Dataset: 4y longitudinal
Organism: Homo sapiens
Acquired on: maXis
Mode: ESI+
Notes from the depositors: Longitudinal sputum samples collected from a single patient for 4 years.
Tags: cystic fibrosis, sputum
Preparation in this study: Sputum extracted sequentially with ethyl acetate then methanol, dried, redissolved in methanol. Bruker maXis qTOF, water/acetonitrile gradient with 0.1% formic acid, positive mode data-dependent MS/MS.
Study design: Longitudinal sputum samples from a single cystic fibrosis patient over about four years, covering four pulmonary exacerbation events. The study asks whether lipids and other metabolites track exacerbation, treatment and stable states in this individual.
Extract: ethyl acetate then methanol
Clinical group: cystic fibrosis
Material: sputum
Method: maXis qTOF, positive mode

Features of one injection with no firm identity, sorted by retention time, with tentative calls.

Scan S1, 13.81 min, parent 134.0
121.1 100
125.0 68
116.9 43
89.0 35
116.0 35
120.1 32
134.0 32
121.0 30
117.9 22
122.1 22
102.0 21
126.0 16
Reads as inorganic or metal-containing ion. A better scan would help confirm this. Estimated probability 0.53.

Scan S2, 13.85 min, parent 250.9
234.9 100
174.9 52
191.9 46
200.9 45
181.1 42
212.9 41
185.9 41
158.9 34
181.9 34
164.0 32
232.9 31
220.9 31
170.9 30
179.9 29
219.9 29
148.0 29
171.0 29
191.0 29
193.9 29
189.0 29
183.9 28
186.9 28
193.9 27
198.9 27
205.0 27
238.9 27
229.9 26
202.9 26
Reads as inorganic or metal-containing ion. Estimated probability 0.65.

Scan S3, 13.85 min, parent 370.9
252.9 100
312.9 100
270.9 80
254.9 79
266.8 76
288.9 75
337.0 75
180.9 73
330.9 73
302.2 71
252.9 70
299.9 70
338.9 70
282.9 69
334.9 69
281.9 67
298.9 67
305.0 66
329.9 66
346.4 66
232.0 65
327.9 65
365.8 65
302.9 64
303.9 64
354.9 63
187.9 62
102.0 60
Reads as inorganic or metal-containing ion. Estimated probability 0.65.

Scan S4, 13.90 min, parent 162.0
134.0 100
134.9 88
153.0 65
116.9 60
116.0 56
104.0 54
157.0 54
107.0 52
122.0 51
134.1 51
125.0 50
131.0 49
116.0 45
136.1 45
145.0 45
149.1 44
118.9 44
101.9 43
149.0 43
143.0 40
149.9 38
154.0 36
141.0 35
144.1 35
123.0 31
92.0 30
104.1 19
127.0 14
Reads as inorganic or metal-containing ion. Estimated probability 0.65.

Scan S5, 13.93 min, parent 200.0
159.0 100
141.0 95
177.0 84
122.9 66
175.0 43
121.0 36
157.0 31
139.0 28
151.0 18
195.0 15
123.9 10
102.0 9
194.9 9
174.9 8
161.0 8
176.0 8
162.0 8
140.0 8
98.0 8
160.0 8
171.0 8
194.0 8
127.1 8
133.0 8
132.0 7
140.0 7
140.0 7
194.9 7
Reads as inorganic or metal-containing ion. Estimated probability 0.80.

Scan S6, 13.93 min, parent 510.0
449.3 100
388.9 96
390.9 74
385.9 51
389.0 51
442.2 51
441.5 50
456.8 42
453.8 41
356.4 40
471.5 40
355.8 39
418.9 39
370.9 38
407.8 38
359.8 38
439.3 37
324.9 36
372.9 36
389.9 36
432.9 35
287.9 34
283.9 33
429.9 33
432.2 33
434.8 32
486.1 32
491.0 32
Reads as inorganic or metal-containing ion. Estimated probability 0.65.

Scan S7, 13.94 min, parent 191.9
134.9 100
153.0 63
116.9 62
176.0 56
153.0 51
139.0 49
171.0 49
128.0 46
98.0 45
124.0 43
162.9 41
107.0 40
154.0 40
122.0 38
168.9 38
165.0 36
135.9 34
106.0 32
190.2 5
Reads as inorganic or metal-containing ion. Estimated probability 0.65.

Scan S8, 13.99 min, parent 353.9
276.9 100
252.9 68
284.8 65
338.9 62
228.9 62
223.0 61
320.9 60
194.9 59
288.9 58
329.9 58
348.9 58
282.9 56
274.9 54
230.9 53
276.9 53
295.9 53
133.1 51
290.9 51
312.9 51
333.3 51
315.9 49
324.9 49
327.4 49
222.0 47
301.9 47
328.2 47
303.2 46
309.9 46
Reads as inorganic or metal-containing ion. Estimated probability 0.65.

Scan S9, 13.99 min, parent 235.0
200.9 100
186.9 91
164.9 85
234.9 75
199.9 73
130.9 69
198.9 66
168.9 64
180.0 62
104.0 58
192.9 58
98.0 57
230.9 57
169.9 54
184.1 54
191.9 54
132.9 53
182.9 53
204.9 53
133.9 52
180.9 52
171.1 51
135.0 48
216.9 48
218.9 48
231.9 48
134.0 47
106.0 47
Reads as inorganic or metal-containing ion. Estimated probability 0.65.

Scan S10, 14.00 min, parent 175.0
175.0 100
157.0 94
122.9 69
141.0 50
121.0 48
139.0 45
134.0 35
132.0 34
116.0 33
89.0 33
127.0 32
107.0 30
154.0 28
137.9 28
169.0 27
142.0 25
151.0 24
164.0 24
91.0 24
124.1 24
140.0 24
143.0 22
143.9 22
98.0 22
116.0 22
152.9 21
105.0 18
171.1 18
Reads as inorganic or metal-containing ion. Estimated probability 0.65.

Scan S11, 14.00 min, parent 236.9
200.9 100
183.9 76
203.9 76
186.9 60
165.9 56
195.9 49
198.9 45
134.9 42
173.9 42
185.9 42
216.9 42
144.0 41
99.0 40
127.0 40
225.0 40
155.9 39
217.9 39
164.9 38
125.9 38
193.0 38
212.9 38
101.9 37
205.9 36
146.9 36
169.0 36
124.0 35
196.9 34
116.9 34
Reads as inorganic or metal-containing ion. Estimated probability 0.65.

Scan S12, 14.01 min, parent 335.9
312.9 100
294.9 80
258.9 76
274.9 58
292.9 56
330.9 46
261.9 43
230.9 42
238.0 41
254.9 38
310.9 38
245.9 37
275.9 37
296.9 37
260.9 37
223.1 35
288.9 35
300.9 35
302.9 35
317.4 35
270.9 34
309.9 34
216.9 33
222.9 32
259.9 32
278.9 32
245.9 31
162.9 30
Reads as inorganic or metal-containing ion. Estimated probability 0.65.

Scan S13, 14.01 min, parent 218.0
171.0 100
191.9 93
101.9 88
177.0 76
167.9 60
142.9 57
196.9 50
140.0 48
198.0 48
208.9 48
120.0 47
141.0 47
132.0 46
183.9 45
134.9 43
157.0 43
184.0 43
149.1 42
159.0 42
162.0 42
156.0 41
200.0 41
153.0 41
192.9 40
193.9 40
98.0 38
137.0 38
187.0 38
Reads as inorganic or metal-containing ion. Estimated probability 0.65.

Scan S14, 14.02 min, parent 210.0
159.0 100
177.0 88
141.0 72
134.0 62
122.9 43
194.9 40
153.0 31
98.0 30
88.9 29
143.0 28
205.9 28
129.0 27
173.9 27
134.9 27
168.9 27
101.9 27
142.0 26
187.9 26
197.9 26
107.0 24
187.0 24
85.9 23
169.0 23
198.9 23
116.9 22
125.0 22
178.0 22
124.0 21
Reads as inorganic or metal-containing ion. Estimated probability 0.65.
